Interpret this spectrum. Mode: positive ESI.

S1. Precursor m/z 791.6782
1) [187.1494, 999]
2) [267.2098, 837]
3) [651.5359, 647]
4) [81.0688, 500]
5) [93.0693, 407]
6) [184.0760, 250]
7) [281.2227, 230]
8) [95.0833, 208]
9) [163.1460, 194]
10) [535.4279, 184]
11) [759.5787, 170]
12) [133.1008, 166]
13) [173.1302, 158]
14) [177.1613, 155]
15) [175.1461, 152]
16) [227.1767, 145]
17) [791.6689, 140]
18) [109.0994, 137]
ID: Small ions: 133.1008 C10H13+, 93.0693 C7H9+. No formula scored well. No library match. Observed at 8.3 min.

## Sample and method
MS platform: 6560 Q-TOF LC/MS
Preparation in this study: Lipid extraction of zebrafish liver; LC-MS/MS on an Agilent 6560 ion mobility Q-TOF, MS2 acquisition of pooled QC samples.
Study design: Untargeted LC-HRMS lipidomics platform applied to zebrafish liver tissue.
This injection: run type: pooled QC
Data set: Lipidomics of zebrafish liver tissues
